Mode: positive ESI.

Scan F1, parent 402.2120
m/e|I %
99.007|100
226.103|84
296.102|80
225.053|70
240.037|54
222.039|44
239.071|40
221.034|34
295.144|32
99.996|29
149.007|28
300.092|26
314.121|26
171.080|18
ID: Best ion formula, uncertain: C19H32NO8+. Elutes at 141 s.

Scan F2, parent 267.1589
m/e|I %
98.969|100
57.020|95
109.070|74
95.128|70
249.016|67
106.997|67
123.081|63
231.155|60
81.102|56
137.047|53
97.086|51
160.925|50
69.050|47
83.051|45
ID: Best ion formula, uncertain: C15H23O4+. A better scan would help confirm this. Some main peaks are unassigned, so the spectrum may be mixed. Elutes at 148 s.

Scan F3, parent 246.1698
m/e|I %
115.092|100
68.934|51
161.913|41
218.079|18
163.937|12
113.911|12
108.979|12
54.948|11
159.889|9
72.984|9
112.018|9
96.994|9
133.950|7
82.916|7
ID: Best ion formula, uncertain: C12H24NO4+. Some main peaks are unassigned, so the spectrum may be mixed. Elutes at 146 s.

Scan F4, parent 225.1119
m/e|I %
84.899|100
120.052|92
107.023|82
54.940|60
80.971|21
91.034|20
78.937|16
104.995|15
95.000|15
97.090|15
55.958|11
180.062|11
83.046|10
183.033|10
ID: Ion formula C12H17O4+; adduct and structure open. A better scan would help confirm this. Some main peaks are unassigned, so the spectrum may be mixed. Elutes at 139 s.

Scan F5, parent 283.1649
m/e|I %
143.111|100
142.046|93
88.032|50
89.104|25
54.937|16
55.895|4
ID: Best ion formula, uncertain: C14H23N2O4+. A better scan would help confirm this. Some main peaks are unassigned, so the spectrum may be mixed. Elutes at 141 s.

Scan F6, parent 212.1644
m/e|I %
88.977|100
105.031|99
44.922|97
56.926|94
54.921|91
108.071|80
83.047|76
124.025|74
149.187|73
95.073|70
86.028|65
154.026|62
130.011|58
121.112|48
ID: Best ion formula, uncertain: C12H22NO2+. Elutes at 147 s.

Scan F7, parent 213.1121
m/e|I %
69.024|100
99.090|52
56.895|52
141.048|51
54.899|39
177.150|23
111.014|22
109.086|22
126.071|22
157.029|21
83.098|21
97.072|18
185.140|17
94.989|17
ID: Best ion formula, uncertain: C11H17O4+. A better scan would help confirm this. Some main peaks are unassigned, so the spectrum may be mixed. Elutes at 141 s.

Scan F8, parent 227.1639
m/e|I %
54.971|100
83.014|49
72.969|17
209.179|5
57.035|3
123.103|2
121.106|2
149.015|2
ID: Ion formula C13H23O3+; adduct and structure open. A better scan would help confirm this. Some main peaks are unassigned, so the spectrum may be mixed. Elutes at 144 s.

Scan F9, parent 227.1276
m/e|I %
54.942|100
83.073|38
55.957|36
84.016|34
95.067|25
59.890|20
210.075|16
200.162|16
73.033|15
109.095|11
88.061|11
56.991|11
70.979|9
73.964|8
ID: Ion formula C12H19O4+; adduct and structure open. A better scan would help confirm this. Some main peaks are unassigned, so the spectrum may be mixed. Elutes at 144 s.

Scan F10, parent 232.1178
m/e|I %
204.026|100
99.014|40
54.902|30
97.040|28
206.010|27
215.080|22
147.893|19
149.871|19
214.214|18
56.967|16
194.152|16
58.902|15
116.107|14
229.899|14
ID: Formula: undetermined. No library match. Elutes at 141 s.

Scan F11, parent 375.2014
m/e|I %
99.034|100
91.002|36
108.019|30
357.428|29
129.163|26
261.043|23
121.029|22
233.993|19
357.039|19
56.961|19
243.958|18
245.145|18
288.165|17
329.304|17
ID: Formula: undetermined. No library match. Elutes at 142 s.

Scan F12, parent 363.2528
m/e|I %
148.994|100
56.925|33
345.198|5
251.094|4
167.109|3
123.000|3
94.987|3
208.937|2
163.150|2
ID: Ion formula C22H35O4+; adduct and structure open. A better scan would help confirm this. Some main peaks are unassigned, so the spectrum may be mixed. Elutes at 147 s.

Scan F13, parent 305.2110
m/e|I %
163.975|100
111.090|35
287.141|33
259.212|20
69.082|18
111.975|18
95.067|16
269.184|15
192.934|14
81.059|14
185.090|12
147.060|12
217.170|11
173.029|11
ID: Best ion formula, uncertain: C19H29O3+. A better scan would help confirm this. Some main peaks are unassigned, so the spectrum may be mixed. Elutes at 148 s.

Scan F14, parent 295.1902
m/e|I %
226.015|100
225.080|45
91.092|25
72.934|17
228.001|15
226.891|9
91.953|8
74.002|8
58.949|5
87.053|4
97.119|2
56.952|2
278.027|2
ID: Likely siloxane background ion. A better scan would help confirm this. Estimated probability 0.93. Elutes at 142 s.

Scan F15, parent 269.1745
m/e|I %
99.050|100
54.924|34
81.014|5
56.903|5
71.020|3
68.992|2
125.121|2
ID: Ion formula C15H25O4+; adduct and structure open. A better scan would help confirm this. Some main peaks are unassigned, so the spectrum may be mixed. Elutes at 144 s.

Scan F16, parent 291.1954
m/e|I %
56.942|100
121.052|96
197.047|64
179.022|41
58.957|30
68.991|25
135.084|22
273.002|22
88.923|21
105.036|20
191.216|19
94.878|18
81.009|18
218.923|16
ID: Best ion formula, uncertain: C18H27O3+. A better scan would help confirm this. Some main peaks are unassigned, so the spectrum may be mixed. Elutes at 146 s.

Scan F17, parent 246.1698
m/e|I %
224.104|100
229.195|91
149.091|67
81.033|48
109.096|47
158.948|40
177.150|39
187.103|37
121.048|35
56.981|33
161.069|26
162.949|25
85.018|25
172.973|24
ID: Best ion formula, uncertain: C12H24NO4+. Some main peaks are unassigned, so the spectrum may be mixed. Elutes at 148 s.

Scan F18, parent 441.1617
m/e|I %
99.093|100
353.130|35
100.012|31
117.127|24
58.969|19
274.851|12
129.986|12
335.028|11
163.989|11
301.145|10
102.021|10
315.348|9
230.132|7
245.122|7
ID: Formula: undetermined. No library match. Elutes at 146 s.

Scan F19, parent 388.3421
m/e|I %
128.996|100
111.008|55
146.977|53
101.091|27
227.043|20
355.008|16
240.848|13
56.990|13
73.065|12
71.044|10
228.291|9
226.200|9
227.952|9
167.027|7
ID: Best ion formula, uncertain: C22H46NO4+. Some main peaks are unassigned, so the spectrum may be mixed. Elutes at 148 s.

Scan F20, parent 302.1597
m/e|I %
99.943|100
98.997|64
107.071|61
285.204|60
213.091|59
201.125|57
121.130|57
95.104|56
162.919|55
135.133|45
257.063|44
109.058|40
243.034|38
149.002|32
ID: Ion formula C14H24NO6+; adduct and structure open. A better scan would help confirm this. Some main peaks are unassigned, so the spectrum may be mixed. Elutes at 146 s.

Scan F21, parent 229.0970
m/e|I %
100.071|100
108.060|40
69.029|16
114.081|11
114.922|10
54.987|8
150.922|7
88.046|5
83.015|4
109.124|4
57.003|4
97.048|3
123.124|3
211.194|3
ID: Best ion formula, uncertain: C13H13N2O2+. A better scan would help confirm this. Some main peaks are unassigned, so the spectrum may be mixed. Elutes at 141 s.

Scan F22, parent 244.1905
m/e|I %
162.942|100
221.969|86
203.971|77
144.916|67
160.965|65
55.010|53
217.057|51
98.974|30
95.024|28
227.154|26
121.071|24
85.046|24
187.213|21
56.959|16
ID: Formula: undetermined. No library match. Elutes at 142 s.

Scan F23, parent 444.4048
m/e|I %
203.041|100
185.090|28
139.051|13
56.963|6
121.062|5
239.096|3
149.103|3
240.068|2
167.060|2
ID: Ion formula C26H54NO4+; adduct and structure open. A better scan would help confirm this. Some main peaks are unassigned, so the spectrum may be mixed. Elutes at 141 s.

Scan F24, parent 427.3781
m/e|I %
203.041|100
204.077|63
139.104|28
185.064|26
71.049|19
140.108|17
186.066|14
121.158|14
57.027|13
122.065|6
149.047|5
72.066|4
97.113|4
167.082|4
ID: Ion formula C26H51O4+; adduct and structure open. A better scan would help confirm this. Some main peaks are unassigned, so the spectrum may be mixed. Elutes at 144 s.

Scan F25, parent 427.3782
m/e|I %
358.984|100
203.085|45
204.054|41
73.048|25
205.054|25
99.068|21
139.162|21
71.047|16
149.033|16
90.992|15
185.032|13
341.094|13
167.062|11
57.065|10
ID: Ion formula C26H51O4+; adduct and structure open. A better scan would help confirm this. Some main peaks are unassigned, so the spectrum may be mixed. Elutes at 145 s.

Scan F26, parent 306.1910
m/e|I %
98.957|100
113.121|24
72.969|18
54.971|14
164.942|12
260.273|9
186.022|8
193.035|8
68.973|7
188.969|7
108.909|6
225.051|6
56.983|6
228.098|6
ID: Best ion formula, uncertain: C14H28NO6+. A better scan would help confirm this. Some main peaks are unassigned, so the spectrum may be mixed. Elutes at 145 s.

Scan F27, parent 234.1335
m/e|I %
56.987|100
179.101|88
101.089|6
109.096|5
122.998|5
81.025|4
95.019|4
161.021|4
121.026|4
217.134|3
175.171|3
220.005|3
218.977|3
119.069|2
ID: Best ion formula, uncertain: C10H20NO5+. Another ion of the same compound would help confirm this. Some main peaks are unassigned, so the spectrum may be mixed. Elutes at 145 s.

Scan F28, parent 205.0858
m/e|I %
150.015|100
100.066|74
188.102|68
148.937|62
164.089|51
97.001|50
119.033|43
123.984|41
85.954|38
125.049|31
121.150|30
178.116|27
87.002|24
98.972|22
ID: Best ion formula, uncertain: C12H13O3+. Some main peaks are unassigned, so the spectrum may be mixed. Elutes at 139 s.

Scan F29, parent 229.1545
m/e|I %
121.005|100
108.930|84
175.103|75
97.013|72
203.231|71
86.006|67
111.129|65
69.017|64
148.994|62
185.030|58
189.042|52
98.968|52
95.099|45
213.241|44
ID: Best ion formula, uncertain: C11H21N2O3+. A better scan would help confirm this. Some main peaks are unassigned, so the spectrum may be mixed. Elutes at 145 s.

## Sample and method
Organism or sample type: Homo sapiens
MS platform: Orbitrap Eclipse
This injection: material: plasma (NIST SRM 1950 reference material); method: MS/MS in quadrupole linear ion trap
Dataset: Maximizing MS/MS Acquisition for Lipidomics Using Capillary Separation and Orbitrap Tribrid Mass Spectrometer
Keywords: lipidomics, nanoLC, tribrid instrument
MassIVE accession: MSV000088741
